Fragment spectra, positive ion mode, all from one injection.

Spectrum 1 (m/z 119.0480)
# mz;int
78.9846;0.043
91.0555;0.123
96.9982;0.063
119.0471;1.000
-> Composition C8H7O+; not identified further. This scan alone may not settle the call. tR 1.4 min.

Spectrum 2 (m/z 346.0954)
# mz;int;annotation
123.0405;0.186;
147.0445;0.312;C9H7O2+
155.0576;0.203;
155.0722;0.312;
171.1045;0.186;
183.0651;0.840;C9H11O4+
213.1616;0.203;
225.0729;1.000;C11H13O5+
226.0814;0.437;
295.0315;0.186;
-> Ion formula probably C14H20NO7S+. Confidence 0.60. tR 1.2 min.

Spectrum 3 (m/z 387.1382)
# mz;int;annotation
128.0508;0.025;
146.0592;1.000;C9H8NO+
147.0417;0.073;C9H7O2+
147.0643;0.110;
148.0424;0.035;
190.0488;0.275;C10H8NO3+
191.0536;0.033;
208.0574;0.428;C10H10NO4+
209.0648;0.040;C7H13O7+
308.0576;0.032;
-> Likely formula C16H19NO9 ([M+NH4]+, ion C16H23N2O9+). Confidence 0.75. tR 1.1 min.
Possible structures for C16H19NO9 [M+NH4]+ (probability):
- 0.29 O=C(O)CC1(OC2OC(CO)C(O)C(O)C2O)C(=O)Nc2ccccc21
- 0.18 O=C(O)CC1(O)C(=O)N(C2OC(CO)C(O)C(O)C2O)c2ccccc21
- 0.08 O=C(O)C1=CC(O)c2cccc(OC3OC(CO)C(O)C(O)C3O)c2N1
- 0.45 none of these

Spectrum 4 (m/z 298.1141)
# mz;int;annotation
85.0384;0.077;C3H5N2O+
121.0296;0.077;
139.0331;0.113;C2H7N2O5+
149.0447;0.106;
163.0125;0.068;
166.0716;1.000;C6H8N5O+
210.0961;0.073;C8H12N5O2+ (C3H4O3 lost)
237.0875;0.077;
280.0283;0.063;
288.3583;0.066;
-> Ion formula probably C11H16N5O5+. Confidence 0.73. tR 0.9 min.

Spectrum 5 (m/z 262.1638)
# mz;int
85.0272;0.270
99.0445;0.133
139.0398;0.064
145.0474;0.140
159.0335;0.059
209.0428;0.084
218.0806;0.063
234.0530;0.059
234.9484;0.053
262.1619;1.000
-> Composition C12H24NO5+; not identified further. This scan alone may not settle the call. tR 0.7 min.

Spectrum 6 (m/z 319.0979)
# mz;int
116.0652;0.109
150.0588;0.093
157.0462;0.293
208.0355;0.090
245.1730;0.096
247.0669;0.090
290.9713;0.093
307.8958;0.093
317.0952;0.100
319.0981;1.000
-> Mass differences fit C6H10O5 to 157.0462. tR 0.8 min.

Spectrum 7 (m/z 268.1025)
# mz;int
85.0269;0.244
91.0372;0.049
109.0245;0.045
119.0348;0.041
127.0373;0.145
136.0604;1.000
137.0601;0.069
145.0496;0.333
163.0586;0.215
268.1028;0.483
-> Mass differences fit C5H8O4 to 136.0604. tR 0.6 min.

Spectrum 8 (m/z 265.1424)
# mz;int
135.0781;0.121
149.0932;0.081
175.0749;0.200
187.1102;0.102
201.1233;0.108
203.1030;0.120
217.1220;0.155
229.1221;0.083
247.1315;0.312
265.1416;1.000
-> Mass differences fit H2O to 247.1315. tR 1.5 min.

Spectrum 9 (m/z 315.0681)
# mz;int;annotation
101.0252;0.060;
105.0327;1.000;C7H5O+
123.0411;0.123;
128.0701;0.056;
147.0434;0.066;C9H7O2+
149.0544;0.150;
181.0091;0.065;
279.0509;0.066;
298.0615;0.063;
313.1286;0.088;
-> Ion formula probably C13H15O9+. This scan alone may not settle the call. Confidence 0.75. tR 1.4 min.

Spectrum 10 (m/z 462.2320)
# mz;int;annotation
177.0551;0.107;C10H9O3+
201.1292;0.098;
217.1260;0.077;
229.1200;0.063;C15H17O2+
247.1305;0.132;C15H19O3+
265.1422;1.000;C15H21O4+
266.1461;0.217;
409.1830;0.063;C21H29O8+ (2 H2O + NH3 lost)
459.2047;0.078;
460.1937;0.072;
-> Tentatively dihydrophaseic acid 4-O-glucoside, CC(C=CC1(O)C2(C)COC1(C)CC(OC1OC(CO)C(O)C(O)C1O)C2)=CC(=O)O or a related isomer (C21H32O10, [M+NH4]+). Confidence 0.52. tR 1.5 min.
Possible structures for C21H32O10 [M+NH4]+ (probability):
- 0.52 dihydrophaseic acid 4-O-glucoside, CC(C=CC1(O)C2(C)COC1(C)CC(OC1OC(CO)C(O)C(O)C1O)C2)=CC(=O)O
- 0.48 none of these

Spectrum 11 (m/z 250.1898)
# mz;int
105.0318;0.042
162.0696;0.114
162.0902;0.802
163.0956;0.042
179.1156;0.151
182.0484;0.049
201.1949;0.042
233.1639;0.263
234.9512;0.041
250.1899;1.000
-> Formula candidates: C14H24N3O+, score 0.84. Top candidate: [M+H]+ of C14H23N3O. Assuming C14H24N3O+: fragments: 233.1639 C14H21N2O+, 179.1156 C10H15N2O+, 162.0902 C10H12NO+. tR 0.6 min.

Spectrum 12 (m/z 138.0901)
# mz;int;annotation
93.0547;0.024;
95.0741;0.038;
110.0238;0.030;
111.0066;0.031;
119.0335;0.027;
120.9988;0.068;
121.0630;1.000;C8H9O+ (NH3 lost)
122.0686;0.092;
138.0881;0.304;
-> Ion formula probably C8H12NO+. This scan alone may not settle the call. Confidence 0.88. tR 0.5 min.

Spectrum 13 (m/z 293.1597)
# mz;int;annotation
84.0433;0.141;C4H6NO+
120.0786;0.460;C8H10N+
136.0645;0.099;
146.0626;0.085;
166.0850;0.385;C9H12NO2+
188.0710;0.108;C11H10NO2+
205.0968;0.103;C11H13N2O2+ (C3H8N2O lost)
234.1061;0.130;
251.0695;0.103;
293.1585;1.000;precursor
-> Likely formula C14H20N4O3 ([M+H]+, ion C14H21N4O3+). This scan alone may not settle the call. Confidence 0.76. tR 1.5 min.

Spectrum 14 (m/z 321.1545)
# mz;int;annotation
91.0382;0.061;C3H7O3+
112.0926;0.064;
119.0472;0.065;
147.0432;1.000;C9H7O2+
148.0476;0.080;
163.0384;0.080;C9H7O3+
175.1168;0.206;C6H15N4O2+
279.0593;0.074;
303.1110;0.098;
321.1563;0.936;precursor
-> Likely formula C15H20N4O4 ([M+H]+, ion C15H21N4O4+). Confidence 0.82. tR 1.5 min.
Possible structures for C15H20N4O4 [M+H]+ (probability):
- 0.11 N=C(N)NCCCC(NC(=O)C=Cc1ccc(O)cc1)C(=O)O (in silico)
- 0.89 none of these

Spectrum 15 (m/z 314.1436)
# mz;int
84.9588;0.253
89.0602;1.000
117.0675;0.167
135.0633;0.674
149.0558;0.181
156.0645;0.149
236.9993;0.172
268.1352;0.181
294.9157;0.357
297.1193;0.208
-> Mass differences fit CH2O2 to 268.1352. Low-mass fragments fit 89.0602 C4H9O2+. Often a marker: 89.0602 (polyethylene glycol unit); isomers are possible. tR 0.9 min.

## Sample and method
Organism: Citrus sinensis
Instrument: maXis 4G
Study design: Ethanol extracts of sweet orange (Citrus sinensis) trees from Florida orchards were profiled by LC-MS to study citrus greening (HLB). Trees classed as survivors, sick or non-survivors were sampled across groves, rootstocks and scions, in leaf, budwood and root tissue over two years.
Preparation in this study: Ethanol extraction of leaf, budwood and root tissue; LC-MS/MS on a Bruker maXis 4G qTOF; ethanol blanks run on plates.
This injection: genotype: rootstock Swingle; disease rating: 3; setting: orchard grove; material: Budwood; extract: ethanol; strain: Valencia scion
Study: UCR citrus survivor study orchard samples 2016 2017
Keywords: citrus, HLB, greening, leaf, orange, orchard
